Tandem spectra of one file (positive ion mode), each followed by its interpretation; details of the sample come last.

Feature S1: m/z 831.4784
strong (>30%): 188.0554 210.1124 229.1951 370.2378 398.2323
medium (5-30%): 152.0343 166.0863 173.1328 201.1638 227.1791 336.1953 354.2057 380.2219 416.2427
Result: Low-mass fragments fit 166.0863 C9H12NO2+. Elutes at 4.3 min.

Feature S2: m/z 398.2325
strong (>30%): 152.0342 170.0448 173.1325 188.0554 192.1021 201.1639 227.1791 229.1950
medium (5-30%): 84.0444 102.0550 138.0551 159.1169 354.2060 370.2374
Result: Likely formula C24H31NO4 ([M+H]+, ion C24H32NO4+). Class: Pyrrolines. Estimated probability 0.90. Elutes at 4.4 min.
Ranked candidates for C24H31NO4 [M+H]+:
- Altercrasin E, CC=CC1C=C2C=CC3CC(C)CCC3C2(C)C(=O)C12C(=O)NC(C(C)O)C2=O, p=15%
- CC=CC=CC1C=CC2CC(C)C=CC2C1(C)C(O)=C1C(=O)NC(C(C)O)C1=O (in silico), p=10%
- not listed, p=75%
Fragment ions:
- 84.0444 C4H6NO+
- 102.0550 C4H8NO2+
- 138.0551 C7H8NO2+
- 152.0342 C7H6NO3+
- 170.0448 C7H8NO4+
- 192.1021 C11H14NO2+
- 201.1639 C15H21+ (C9H11NO4 lost)
- 227.1791 C17H23+ (C7H9NO4 lost)
- 229.1950 C17H25+ (C7H7NO4 lost)
- 354.2060 C22H28NO3+ (C2H4O lost)
- 370.2374 C23H32NO3+ (CO lost)

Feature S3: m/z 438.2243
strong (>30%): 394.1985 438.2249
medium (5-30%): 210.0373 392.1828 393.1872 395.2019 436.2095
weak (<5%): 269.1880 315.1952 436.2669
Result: Likely formula C24H33NO5 ([M+Na]+, ion C24H33NNaO5+). Estimated probability 0.89. Elutes at 4.6 min.
Fragment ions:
- 210.0373 C7H9NNaO5+
- 269.1880 C17H26NaO+ (C7H7NO4 lost)
- 315.1952 C20H27O3+ (C4H6NNaO2 lost)
- 392.1828 C22H27NNaO4+ (C2H6O lost)
- 394.1985 C22H29NNaO4+ (C2H4O lost)
- 438.2249 C24H33NNaO5+ precursor

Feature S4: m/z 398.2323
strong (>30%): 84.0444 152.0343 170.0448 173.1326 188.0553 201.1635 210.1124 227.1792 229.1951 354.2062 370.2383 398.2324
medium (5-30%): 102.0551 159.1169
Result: Likely formula C24H31NO4 ([M+H]+, ion C24H32NO4+). Class: Pyrrolines. Estimated probability 0.90. Elutes at 4.6 min.
Ranked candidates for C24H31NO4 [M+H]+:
- Altercrasin E, CC=CC1C=C2C=CC3CC(C)CCC3C2(C)C(=O)C12C(=O)NC(C(C)O)C2=O, p=15%
- CC=CC=CC1C=CC2CC(C)C=CC2C1(C)C(O)=C1C(=O)NC(C(C)O)C1=O (in silico), p=10%
- not listed, p=75%
Fragment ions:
- 84.0444 C4H6NO+
- 102.0551 C4H8NO2+
- 152.0343 C7H6NO3+
- 170.0448 C7H8NO4+
- 201.1635 C15H21+ (C9H11NO4 lost)
- 210.1124 C11H16NO3+ (C13H16O lost)
- 227.1792 C17H23+ (C7H9NO4 lost)
- 229.1951 C17H25+ (C7H7NO4 lost)
- 354.2062 C22H28NO3+ (C2H4O lost)
- 370.2383 C23H32NO3+ (CO lost)
- 398.2324 C24H32NO4+ precursor

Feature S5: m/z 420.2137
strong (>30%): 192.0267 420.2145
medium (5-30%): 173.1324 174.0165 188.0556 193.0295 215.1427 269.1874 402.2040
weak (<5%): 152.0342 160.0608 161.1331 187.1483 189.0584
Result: Neutral losses: H2O to 402.2040. Elutes at 4.9 min.

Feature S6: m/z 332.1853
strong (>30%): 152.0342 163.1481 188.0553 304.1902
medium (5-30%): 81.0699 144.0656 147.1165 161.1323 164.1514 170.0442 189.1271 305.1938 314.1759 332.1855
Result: Ion formula C19H26NO4+; adduct and structure open. Estimated probability 1.00. Elutes at 4.9 min.
Fragment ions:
- 81.0699 C6H9+
- 144.0656 C6H10NO3+ (C13H16O lost)
- 147.1165 C11H15+ (C8H11NO4 lost)
- 152.0342 C7H6NO3+ (C12H20O lost)
- 163.1481 C12H19+ (C7H7NO4 lost)
- 170.0442 C7H8NO4+ (C12H18 lost)
- 189.1271 C13H17O+ (C6H9NO3 lost)
- 304.1902 C18H26NO3+ (CO lost)
- 314.1759 C19H24NO3+ (H2O lost)
- 332.1855 C19H26NO4+ precursor

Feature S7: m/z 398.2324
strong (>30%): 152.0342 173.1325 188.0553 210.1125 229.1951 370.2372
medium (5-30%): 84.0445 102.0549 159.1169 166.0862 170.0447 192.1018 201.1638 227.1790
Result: Likely formula C24H31NO4 ([M+H]+, ion C24H32NO4+). Class: Pyrrolines. Estimated probability 0.90. Elutes at 5.0 min.
Ranked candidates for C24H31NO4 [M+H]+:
- Altercrasin E, CC=CC1C=C2C=CC3CC(C)CCC3C2(C)C(=O)C12C(=O)NC(C(C)O)C2=O, p=15%
- CC=CC=CC1C=CC2CC(C)C=CC2C1(C)C(O)=C1C(=O)NC(C(C)O)C1=O (in silico), p=10%
- not listed, p=75%
Fragment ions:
- 84.0445 C4H6NO+
- 102.0549 C4H8NO2+
- 152.0342 C7H6NO3+
- 166.0862 C9H12NO2+
- 170.0447 C7H8NO4+
- 192.1018 C11H14NO2+
- 201.1638 C15H21+ (C9H11NO4 lost)
- 210.1125 C11H16NO3+ (C13H16O lost)
- 227.1790 C17H23+ (C7H9NO4 lost)
- 229.1951 C17H25+ (C7H7NO4 lost)
- 370.2372 C23H32NO3+ (CO lost)

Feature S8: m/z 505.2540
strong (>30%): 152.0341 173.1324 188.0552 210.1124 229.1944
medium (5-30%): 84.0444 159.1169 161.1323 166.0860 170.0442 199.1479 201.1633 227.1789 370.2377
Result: Tentative composition C26H37N2O8+. Estimated probability 0.79. Elutes at 5.0 min.
Fragment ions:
- 84.0444 C4H6NO+
- 152.0341 C7H6NO3+
- 166.0860 C9H12NO2+
- 170.0442 C7H8NO4+
- 188.0552 C7H10NO5+
- 199.1479 C15H19+
- 201.1633 C15H21+
- 210.1124 C11H16NO3+
- 227.1789 C17H23+
- 229.1944 C17H25+
- 370.2377 C23H32NO3+ (C3H5NO5 lost)

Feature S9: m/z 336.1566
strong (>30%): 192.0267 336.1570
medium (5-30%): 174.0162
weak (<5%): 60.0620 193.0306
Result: Ion formula C19H23NNaO3+; adduct and structure open. This ion alone may not settle the call. Elutes at 5.1 min.

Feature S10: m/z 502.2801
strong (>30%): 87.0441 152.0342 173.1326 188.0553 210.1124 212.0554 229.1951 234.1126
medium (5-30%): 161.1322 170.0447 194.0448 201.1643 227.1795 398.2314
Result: Likely formula C28H39NO7 ([M+H]+, ion C28H40NO7+). Estimated probability 0.78. Elutes at 5.2 min.
Fragment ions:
- 87.0441 C4H7O2+
- 152.0342 C7H6NO3+
- 170.0447 C7H8NO4+
- 188.0553 C7H10NO5+
- 194.0448 C9H8NO4+
- 201.1643 C15H21+
- 210.1124 C11H16NO3+
- 212.0554 C9H10NO5+
- 227.1795 C17H23+
- 229.1951 C17H25+
- 234.1126 C13H16NO3+
- 398.2314 C24H32NO4+ (C4H8O3 lost)

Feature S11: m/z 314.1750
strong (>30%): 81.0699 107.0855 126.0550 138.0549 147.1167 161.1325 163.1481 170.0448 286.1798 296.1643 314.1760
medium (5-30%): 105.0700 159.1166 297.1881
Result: Ion formula C19H24NO3+; adduct and structure open. Estimated probability 0.95. Elutes at 5.3 min.
Fragment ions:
- 81.0699 C6H9+
- 105.0700 C8H9+
- 107.0855 C8H11+
- 126.0550 C6H8NO2+ (C13H16O lost)
- 138.0549 C7H8NO2+ (C12H16O lost)
- 147.1167 C11H15+ (C8H9NO3 lost)
- 163.1481 C12H19+ (C7H5NO3 lost)
- 286.1798 C18H24NO2+ (CO lost)
- 296.1643 C19H22NO2+ (H2O lost)
- 314.1760 C19H24NO3+ precursor

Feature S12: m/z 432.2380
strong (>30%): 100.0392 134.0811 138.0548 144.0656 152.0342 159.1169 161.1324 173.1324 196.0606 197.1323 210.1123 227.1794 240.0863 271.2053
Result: Tentative composition C24H34NO6+. Estimated probability 0.86. Elutes at 5.4 min.
Fragment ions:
- 100.0392 C4H6NO2+
- 134.0811 C5H12NO3+
- 138.0548 C7H8NO2+
- 144.0656 C6H10NO3+
- 152.0342 C7H6NO3+
- 196.0606 C9H10NO4+
- 197.1323 C15H17+
- 210.1123 C11H16NO3+
- 227.1794 C17H23+
- 240.0863 C11H14NO5+ (C13H20O lost)
- 271.2053 C19H27O+ (C5H7NO5 lost)

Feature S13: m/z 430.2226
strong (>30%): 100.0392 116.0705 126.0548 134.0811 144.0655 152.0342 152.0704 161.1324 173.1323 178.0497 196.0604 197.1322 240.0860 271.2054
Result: Tentative composition C24H32NO6+. Estimated probability 0.62. Elutes at 5.4 min.
Fragment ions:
- 100.0392 C4H6NO2+
- 116.0705 C5H10NO2+
- 126.0548 C6H8NO2+
- 134.0811 C5H12NO3+
- 144.0655 C6H10NO3+
- 152.0342 C7H6NO3+
- 152.0704 C8H10NO2+
- 178.0497 C9H8NO3+
- 196.0604 C9H10NO4+
- 197.1322 C15H17+
- 240.0860 C11H14NO5+ (C13H18O lost)
- 271.2054 C19H27O+ (C5H5NO5 lost)

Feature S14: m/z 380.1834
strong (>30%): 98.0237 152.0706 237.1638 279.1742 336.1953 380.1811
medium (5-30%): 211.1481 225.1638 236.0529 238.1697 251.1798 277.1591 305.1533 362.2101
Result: Likely formula C21H27NO4 ([M+Na]+, ion C21H27NNaO4+). This ion alone may not settle the call. Estimated probability 0.85. Elutes at 5.4 min.
Fragment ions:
- 98.0237 C4H4NO2+
- 152.0706 C8H10NO2+
- 211.1481 C16H19+ (C5H8NNaO4 lost)
- 225.1638 C17H21+ (C4H6NNaO4 lost)
- 237.1638 C18H21+ (C3H6NNaO4 lost)
- 251.1798 C19H23+ (C2H4NNaO4 lost)
- 277.1591 C20H21O+ (CH6NNaO3 lost)
- 279.1742 C20H23O+ (CH4NNaO3 lost)
- 305.1533 C21H21O2+ (H6NNaO2 lost)
- 380.1811 C21H27NNaO4+ precursor

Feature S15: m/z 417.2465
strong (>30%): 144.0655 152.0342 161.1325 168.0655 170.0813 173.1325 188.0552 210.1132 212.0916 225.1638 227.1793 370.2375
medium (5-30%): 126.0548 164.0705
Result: Low-mass fragments fit 170.0813 C8H12NO3+, 168.0655 C8H10NO3+, 144.0655 C6H10NO3+, 126.0548 C6H8NO2+. Elutes at 5.4 min.

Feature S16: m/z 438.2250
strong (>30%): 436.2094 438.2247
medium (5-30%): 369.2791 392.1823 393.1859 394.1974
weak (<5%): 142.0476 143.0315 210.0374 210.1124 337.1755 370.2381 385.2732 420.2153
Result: Likely formula C24H33NO5 ([M+Na]+, ion C24H33NNaO5+). Elutes at 5.5 min.

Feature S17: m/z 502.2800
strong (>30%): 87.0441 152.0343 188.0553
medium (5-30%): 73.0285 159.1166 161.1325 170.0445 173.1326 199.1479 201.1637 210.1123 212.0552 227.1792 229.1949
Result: Likely formula C28H39NO7 ([M+H]+, ion C28H40NO7+). Estimated probability 0.79. Elutes at 5.5 min.
Fragment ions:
- 73.0285 C3H5O2+
- 87.0441 C4H7O2+
- 152.0343 C7H6NO3+
- 170.0445 C7H8NO4+
- 188.0553 C7H10NO5+
- 199.1479 C15H19+
- 201.1637 C15H21+
- 210.1123 C11H16NO3+
- 212.0552 C9H10NO5+
- 227.1792 C17H23+
- 229.1949 C17H25+

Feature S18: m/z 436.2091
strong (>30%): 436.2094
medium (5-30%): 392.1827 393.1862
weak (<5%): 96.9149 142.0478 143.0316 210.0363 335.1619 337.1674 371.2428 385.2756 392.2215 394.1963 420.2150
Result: Likely formula C24H31NO5 ([M+Na]+, ion C24H31NNaO5+). Estimated probability 0.84. Elutes at 5.5 min.
Fragment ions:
- 143.0316 C4H8NaO4+
- 392.1827 C22H27NNaO4+ (C2H4O lost)
- 436.2094 C24H31NNaO5+ precursor

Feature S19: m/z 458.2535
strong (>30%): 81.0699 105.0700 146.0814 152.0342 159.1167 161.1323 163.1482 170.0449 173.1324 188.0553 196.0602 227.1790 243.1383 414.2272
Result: Tentative composition C26H36NO6+. Estimated probability 0.84. Elutes at 5.6 min.
Fragment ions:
- 81.0699 C6H9+
- 105.0700 C8H9+
- 146.0814 C6H12NO3+
- 152.0342 C7H6NO3+
- 163.1482 C12H19+
- 170.0449 C7H8NO4+
- 188.0553 C7H10NO5+
- 196.0602 C9H10NO4+
- 227.1790 C17H23+
- 243.1383 C16H19O2+
- 414.2272 C24H32NO5+ (C2H4O lost)

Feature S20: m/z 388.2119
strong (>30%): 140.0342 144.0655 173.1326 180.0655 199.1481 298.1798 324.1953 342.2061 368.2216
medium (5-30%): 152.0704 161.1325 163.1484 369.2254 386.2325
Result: Likely formula C22H29NO5 ([M+H]+, ion C22H30NO5+). Estimated probability 0.89. Elutes at 5.7 min.
Fragment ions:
- 140.0342 C6H6NO3+
- 144.0655 C6H10NO3+
- 152.0704 C8H10NO2+
- 163.1484 C12H19+
- 180.0655 C9H10NO3+
- 199.1481 C15H19+ (C7H11NO5 lost)
- 298.1798 C19H24NO2+ (C3H6O3 lost)
- 324.1953 C21H26NO2+ (CH2O2 + H2O lost)
- 342.2061 C21H28NO3+ (CH2O2 lost)

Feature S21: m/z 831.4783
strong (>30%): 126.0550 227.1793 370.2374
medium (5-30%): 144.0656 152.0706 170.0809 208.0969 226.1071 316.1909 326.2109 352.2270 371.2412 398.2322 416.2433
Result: Likely formula C24H33NO5 ([2M+H]+, ion C48H67N2O10+). This ion alone may not settle the call. Estimated probability 0.80. Elutes at 5.8 min.
Fragment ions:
- 126.0550 C6H8NO2+
- 144.0656 C6H10NO3+
- 152.0706 C8H10NO2+
- 170.0809 C8H12NO3+
- 208.0969 C11H14NO3+
- 226.1071 C11H16NO4+
- 227.1793 C17H23+
- 316.1909 C19H26NO3+
- 326.2109 C21H28NO2+
- 352.2270 C23H30NO2+
- 370.2374 C23H32NO3+
- 398.2322 C24H32NO4+
- 416.2433 C24H34NO5+

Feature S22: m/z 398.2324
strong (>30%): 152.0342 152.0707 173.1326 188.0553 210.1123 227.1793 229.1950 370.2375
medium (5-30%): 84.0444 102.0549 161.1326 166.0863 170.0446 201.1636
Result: Likely formula C24H31NO4 ([M+H]+, ion C24H32NO4+). Estimated probability 0.89. Elutes at 5.8 min.
Ranked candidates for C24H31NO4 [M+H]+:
- Altercrasin E, CC=CC1C=C2C=CC3CC(C)CCC3C2(C)C(=O)C12C(=O)NC(C(C)O)C2=O, p=15%
- CC=CC=CC1C=CC2CC(C)C=CC2C1(C)C(O)=C1C(=O)NC(C(C)O)C1=O (in silico), p=10%
- not listed, p=75%
Fragment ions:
- 84.0444 C4H6NO+
- 102.0549 C4H8NO2+
- 152.0342 C7H6NO3+
- 152.0707 C8H10NO2+
- 166.0863 C9H12NO2+
- 170.0446 C7H8NO4+
- 201.1636 C15H21+ (C9H11NO4 lost)
- 210.1123 C11H16NO3+ (C13H16O lost)
- 227.1793 C17H23+ (C7H9NO4 lost)
- 229.1950 C17H25+ (C7H7NO4 lost)
- 370.2375 C23H32NO3+ (CO lost)

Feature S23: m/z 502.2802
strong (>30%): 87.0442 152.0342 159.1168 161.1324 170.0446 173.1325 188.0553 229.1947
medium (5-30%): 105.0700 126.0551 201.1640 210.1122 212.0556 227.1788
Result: Likely formula C28H39NO7 ([M+H]+, ion C28H40NO7+). Estimated probability 0.78. Elutes at 5.9 min.
Fragment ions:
- 87.0442 C4H7O2+
- 105.0700 C8H9+
- 126.0551 C6H8NO2+
- 152.0342 C7H6NO3+
- 170.0446 C7H8NO4+
- 188.0553 C7H10NO5+
- 201.1640 C15H21+
- 210.1122 C11H16NO3+
- 212.0556 C9H10NO5+
- 227.1788 C17H23+
- 229.1947 C17H25+

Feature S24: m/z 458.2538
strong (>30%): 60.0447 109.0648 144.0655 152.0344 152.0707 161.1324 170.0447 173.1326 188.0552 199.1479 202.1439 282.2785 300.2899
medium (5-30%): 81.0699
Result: Likely formula C26H35NO6 ([M+H]+, ion C26H36NO6+). Estimated probability 0.78. Elutes at 5.9 min.
Fragment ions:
- 60.0447 C2H6NO+
- 81.0699 C6H9+
- 109.0648 C7H9O+
- 144.0655 C6H10NO3+
- 152.0344 C7H6NO3+
- 152.0707 C8H10NO2+
- 170.0447 C7H8NO4+
- 188.0552 C7H10NO5+
- 199.1479 C15H19+
- 202.1439 C10H20NO3+

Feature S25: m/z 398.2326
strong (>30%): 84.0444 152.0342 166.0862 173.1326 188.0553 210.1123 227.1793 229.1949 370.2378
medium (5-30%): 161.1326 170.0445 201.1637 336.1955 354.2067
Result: Likely formula C24H31NO4 ([M+H]+, ion C24H32NO4+). Estimated probability 0.95. Elutes at 6.0 min.
Ranked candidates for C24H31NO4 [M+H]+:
- Altercrasin E, CC=CC1C=C2C=CC3CC(C)CCC3C2(C)C(=O)C12C(=O)NC(C(C)O)C2=O, p=10%
- CC=CC=CC1C=CC2CC(C)C=CC2C1(C)C(O)=C1C(=O)NC(C(C)O)C1=O (in silico), p=10%
- not listed, p=80%
Fragment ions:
- 84.0444 C4H6NO+
- 152.0342 C7H6NO3+
- 166.0862 C9H12NO2+
- 170.0445 C7H8NO4+
- 201.1637 C15H21+ (C9H11NO4 lost)
- 210.1123 C11H16NO3+ (C13H16O lost)
- 227.1793 C17H23+ (C7H9NO4 lost)
- 229.1949 C17H25+ (C7H7NO4 lost)
- 336.1955 C22H26NO2+ (C2H6O2 lost)
- 354.2067 C22H28NO3+ (C2H4O lost)
- 370.2378 C23H32NO3+ (CO lost)

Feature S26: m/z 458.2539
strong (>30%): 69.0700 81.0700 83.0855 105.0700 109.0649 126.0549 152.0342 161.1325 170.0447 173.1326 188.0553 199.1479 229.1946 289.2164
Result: Likely formula C26H35NO6 ([M+H]+, ion C26H36NO6+). Estimated probability 0.79. Elutes at 6.1 min.
Fragment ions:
- 69.0700 C5H9+
- 81.0700 C6H9+
- 83.0855 C6H11+
- 105.0700 C8H9+
- 109.0649 C7H9O+
- 126.0549 C6H8NO2+
- 152.0342 C7H6NO3+
- 170.0447 C7H8NO4+
- 188.0553 C7H10NO5+
- 199.1479 C15H19+
- 229.1946 C17H25+
- 289.2164 C19H29O2+ (C7H7NO4 lost)

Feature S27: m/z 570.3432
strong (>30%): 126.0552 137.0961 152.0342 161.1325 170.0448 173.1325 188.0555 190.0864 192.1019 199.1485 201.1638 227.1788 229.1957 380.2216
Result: Candidate ion formulas, none certain: C33H48NO7+, score 0.46. Low-mass fragments fit 170.0448 C7H8NO4+, 137.0961 C9H13O+, 126.0552 C6H8NO2+. Elutes at 6.1 min.

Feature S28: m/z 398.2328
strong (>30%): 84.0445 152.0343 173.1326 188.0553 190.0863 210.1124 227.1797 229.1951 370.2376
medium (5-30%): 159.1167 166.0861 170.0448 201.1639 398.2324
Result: Likely formula C24H31NO4 ([M+H]+, ion C24H32NO4+). Class: Pyrrolines. Estimated probability 0.89. Elutes at 6.5 min.
Ranked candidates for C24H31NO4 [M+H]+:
- Altercrasin E, CC=CC1C=C2C=CC3CC(C)CCC3C2(C)C(=O)C12C(=O)NC(C(C)O)C2=O, p=15%
- CC=CC=CC1C=CC2CC(C)C=CC2C1(C)C(O)=C1C(=O)NC(C(C)O)C1=O (in silico), p=10%
- not listed, p=75%
Fragment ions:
- 84.0445 C4H6NO+
- 152.0343 C7H6NO3+
- 166.0861 C9H12NO2+
- 170.0448 C7H8NO4+
- 190.0863 C11H12NO2+
- 201.1639 C15H21+ (C9H11NO4 lost)
- 210.1124 C11H16NO3+ (C13H16O lost)
- 227.1797 C17H23+ (C7H9NO4 lost)
- 229.1951 C17H25+ (C7H7NO4 lost)
- 370.2376 C23H32NO3+ (CO lost)
- 398.2324 C24H32NO4+ precursor

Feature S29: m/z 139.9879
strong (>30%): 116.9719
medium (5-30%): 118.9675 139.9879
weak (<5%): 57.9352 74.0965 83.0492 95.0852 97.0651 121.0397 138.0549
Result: Reads as inorganic or metal-containing ion. Estimated probability 0.80. Elutes at 6.5 min.

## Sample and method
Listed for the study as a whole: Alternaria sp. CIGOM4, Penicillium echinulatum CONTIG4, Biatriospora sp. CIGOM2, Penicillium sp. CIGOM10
MS platform: Q Exactive Plus
Study design: Fungal strains from deep-sea sediments of the Gulf of Mexico were grown on rice medium under different temperature and light conditions (OSMAC) to explore chemical diversity and antimicrobial potential. Extracts were profiled by LC-MS/MS and molecular networking.
Extract: methanol-chloroform 1:1, defatted with hexane
Material: fungal solid rice culture extract
Data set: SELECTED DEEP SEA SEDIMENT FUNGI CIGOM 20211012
Keywords: marine fungi, deep-sea sediments, metabolomics
